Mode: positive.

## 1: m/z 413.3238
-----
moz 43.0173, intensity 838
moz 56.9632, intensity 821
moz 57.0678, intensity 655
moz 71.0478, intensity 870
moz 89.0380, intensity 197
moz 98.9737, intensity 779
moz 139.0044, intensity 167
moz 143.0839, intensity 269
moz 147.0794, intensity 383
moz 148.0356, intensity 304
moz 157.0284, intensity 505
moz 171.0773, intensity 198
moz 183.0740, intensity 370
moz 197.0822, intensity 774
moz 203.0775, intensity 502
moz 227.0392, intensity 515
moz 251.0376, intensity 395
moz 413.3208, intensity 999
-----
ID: Best ion formula, uncertain: C22H46NaO5+. A better scan would help confirm this. Observed at 4.6 min.

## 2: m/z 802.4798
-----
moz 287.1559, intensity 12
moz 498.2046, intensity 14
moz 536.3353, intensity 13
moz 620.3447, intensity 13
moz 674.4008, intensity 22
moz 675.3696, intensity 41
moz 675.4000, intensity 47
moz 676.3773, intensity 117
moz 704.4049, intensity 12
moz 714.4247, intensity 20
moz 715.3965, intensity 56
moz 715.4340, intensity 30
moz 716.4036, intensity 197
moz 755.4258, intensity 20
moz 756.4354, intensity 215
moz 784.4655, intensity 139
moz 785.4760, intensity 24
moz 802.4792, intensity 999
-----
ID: Losses from the precursor: H2O to 784.4655, C2H6O to 756.4354. Observed at 4.6 min.

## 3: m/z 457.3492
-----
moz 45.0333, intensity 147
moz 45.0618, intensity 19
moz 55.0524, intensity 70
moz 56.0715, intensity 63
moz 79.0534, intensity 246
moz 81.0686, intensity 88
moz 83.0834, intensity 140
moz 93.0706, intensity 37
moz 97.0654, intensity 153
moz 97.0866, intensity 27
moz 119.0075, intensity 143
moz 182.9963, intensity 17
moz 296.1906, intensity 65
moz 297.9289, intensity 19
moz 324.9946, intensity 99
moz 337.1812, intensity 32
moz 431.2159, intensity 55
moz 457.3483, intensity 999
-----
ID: Best ion formula, uncertain: C24H50NaO6+. This ion alone may not settle the call. Observed at 4.6 min.

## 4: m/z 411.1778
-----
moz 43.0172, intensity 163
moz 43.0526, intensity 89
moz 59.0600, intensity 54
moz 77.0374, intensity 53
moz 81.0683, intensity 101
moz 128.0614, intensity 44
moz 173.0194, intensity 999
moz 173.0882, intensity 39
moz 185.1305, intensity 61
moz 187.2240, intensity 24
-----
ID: Best ion formula, uncertain: C22H28NaO6+. Observed at 4.7 min.

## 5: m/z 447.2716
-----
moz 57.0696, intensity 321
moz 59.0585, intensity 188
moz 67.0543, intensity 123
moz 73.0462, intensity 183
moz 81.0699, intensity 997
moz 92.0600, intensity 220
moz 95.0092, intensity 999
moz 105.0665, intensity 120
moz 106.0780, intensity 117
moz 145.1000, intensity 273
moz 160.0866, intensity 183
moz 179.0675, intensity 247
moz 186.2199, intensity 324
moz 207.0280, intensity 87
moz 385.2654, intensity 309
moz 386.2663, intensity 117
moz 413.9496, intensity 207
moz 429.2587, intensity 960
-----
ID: Losses from the precursor: H2O to 429.2587. Fragments: 429.2587 C24H38NaO5+, 95.0092 C3H4NaO2+, 81.0699 C6H9+. Best ion formula, uncertain: C24H40NaO6+. Observed at 4.8 min.

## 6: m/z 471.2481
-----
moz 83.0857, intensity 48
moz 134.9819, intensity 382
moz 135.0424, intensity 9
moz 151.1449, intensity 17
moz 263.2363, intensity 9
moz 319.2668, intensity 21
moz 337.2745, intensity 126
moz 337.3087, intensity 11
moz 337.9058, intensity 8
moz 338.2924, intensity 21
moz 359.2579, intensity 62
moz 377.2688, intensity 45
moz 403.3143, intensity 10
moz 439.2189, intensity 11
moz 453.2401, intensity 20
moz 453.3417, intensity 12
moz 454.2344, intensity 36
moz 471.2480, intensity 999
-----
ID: Likely formula C22H41O7P ([M+Na]+, ion C22H41NaO7P+). Class: Glycerophospholipids. A better scan would help confirm this. Observed at 4.8 min.
Structure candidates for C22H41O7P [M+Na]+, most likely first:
- CCCCCC=CCC=CCCCCCCCC(=O)OCC(O)COP(=O)(O)OC 0.37
- CCCCCC=CCC=CCCCCCCCC(=O)OC(CO)COP(=O)(O)OC (in silico) 0.04
- other 0.59

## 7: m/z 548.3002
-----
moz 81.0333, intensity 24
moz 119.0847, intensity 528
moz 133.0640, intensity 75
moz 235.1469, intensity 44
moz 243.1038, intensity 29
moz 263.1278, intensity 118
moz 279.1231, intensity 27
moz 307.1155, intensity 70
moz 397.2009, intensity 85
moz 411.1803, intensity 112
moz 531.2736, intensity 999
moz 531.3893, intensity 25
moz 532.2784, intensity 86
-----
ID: Losses from the precursor: NH3 to 531.2736. Main product ions: 531.2736 C33H39O6+, 411.1803 C24H27O6+, 397.2009 C24H29O5+, 263.1278 C15H19O4+, 133.0640 C9H9O+, 119.0847 C9H11+. Likely formula C33H38O6 ([M+NH4]+, ion C33H42NO6+). Observed at 4.8 min.

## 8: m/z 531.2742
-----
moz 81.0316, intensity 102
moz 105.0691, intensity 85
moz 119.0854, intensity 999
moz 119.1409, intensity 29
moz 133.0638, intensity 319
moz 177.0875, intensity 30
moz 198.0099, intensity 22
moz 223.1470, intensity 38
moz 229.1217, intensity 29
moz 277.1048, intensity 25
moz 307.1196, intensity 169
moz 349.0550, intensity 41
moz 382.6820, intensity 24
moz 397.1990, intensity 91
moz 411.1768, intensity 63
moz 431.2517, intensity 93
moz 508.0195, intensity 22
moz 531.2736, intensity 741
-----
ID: Best ion formula, uncertain: C33H39O6+. This ion alone may not settle the call. Observed at 4.9 min.

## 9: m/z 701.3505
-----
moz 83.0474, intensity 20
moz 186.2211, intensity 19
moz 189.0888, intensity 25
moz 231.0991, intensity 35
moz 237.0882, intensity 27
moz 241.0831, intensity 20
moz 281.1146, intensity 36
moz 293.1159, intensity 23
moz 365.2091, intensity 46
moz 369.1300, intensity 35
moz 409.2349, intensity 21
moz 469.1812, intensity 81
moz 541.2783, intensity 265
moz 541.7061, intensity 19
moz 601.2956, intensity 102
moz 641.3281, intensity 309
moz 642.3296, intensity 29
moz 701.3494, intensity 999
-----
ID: Losses from the precursor: C2H4O2 to 641.3281. Likely formula C36H54O12 ([M+Na]+, ion C36H54NaO12+). Observed at 4.9 min.
Structure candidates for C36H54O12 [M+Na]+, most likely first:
- CC=C(C)C(=O)OC1C(C)=C2C(C1OC(=O)CCCCCCCCC)C(C)(OC(C)=O)CC(OC(=O)CCC)C1(O)C2OC(=O)C1(C)O (in silico) 0.11
- CC=C(C)C(=O)OC1C(C)=C2C(C1OC(=O)CCCCCCC)C(C)(OC(=O)CCC)CC(OC(=O)CCC)C1(O)C2OC(=O)C1(C)O 0.09
- CC=C(C)C(=O)OC1C(C)=C2C(C1OC(=O)CCCCC(C)CC)C(C)(OC(C)=O)CC(OC(=O)C(C)CC)C1(O)C2OC(=O)C1(C)O 0.06
- other 0.74

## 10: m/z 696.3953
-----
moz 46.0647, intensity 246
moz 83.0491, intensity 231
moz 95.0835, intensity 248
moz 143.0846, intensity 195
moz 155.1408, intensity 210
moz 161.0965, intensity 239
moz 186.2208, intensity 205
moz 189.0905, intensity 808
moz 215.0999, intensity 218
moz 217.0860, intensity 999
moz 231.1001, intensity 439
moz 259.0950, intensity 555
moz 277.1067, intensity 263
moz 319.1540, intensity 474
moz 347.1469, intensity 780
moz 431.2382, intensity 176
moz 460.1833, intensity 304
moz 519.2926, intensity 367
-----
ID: Best ion formula, uncertain: C36H58NO12+. Observed at 4.9 min.

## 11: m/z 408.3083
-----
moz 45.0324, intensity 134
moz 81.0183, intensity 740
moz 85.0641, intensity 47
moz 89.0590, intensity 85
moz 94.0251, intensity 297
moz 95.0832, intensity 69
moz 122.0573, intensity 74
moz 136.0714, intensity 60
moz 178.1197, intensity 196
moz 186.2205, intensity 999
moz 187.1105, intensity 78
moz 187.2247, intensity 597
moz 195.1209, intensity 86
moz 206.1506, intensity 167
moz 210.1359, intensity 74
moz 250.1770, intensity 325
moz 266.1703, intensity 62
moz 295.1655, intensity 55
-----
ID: Fragments with one fitting formula: 89.0590 C4H9O2+, 45.0324 C2H5O+. Observed at 4.9 min.

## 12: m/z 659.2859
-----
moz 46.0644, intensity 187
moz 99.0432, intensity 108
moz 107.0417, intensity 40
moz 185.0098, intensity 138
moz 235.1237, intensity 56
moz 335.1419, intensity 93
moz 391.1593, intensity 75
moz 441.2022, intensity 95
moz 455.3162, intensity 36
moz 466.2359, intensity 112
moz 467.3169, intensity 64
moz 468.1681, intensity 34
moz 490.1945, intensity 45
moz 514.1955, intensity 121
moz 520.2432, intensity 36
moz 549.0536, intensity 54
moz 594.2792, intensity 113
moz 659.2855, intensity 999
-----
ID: Best ion formula, uncertain: C33H50NaO8P2+. This ion alone may not settle the call. Observed at 5.0 min.

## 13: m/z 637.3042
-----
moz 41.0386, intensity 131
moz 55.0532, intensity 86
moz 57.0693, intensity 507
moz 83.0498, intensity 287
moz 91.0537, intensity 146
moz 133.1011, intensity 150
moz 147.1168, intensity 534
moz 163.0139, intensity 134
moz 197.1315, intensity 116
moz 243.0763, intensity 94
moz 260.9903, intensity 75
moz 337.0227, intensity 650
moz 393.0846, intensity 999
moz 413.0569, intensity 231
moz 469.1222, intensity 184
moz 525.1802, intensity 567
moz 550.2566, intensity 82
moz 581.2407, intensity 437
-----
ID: Losses from the precursor: C4H8 to 581.2407. Tentatively CC(C)(C)c1ccc(OP2(=O)OCC3(CO2)COP(=O)(Oc2ccc(C(C)(C)C)cc2C(C)(C)C)OC3)c(C(C)(C)C)c1 (C33H50O8P2, [M+H]+). Observed at 5.0 min.
Structure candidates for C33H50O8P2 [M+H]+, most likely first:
- CC(C)(C)c1ccc(OP2(=O)OCC3(CO2)COP(=O)(Oc2ccc(C(C)(C)C)cc2C(C)(C)C)OC3)c(C(C)(C)C)c1 0.61
- other 0.39

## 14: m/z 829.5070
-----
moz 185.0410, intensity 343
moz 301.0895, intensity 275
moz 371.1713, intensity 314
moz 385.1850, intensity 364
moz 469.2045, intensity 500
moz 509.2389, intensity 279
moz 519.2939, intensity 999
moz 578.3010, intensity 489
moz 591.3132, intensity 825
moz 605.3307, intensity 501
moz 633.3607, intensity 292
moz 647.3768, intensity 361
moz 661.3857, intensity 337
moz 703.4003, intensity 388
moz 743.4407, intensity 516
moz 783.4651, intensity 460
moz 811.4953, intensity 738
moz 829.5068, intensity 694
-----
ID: Losses from the precursor: H2O to 811.4953, C2H6O to 783.4651. Observed at 5.1 min.

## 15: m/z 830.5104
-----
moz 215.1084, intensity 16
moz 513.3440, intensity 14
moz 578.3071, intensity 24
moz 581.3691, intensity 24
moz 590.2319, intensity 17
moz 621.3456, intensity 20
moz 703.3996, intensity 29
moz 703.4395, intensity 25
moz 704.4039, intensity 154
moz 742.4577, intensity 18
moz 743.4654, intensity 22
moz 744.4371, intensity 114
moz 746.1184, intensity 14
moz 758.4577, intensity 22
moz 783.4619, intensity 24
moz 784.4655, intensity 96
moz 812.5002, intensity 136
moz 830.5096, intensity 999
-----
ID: Losses from the precursor: H2O to 812.5002, C2H6O to 784.4655. Observed at 5.2 min.

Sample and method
Species: Thapsia garganica
Preparation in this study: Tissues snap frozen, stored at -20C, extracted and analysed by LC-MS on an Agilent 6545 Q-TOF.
Title: Thapsia Chemical Defense
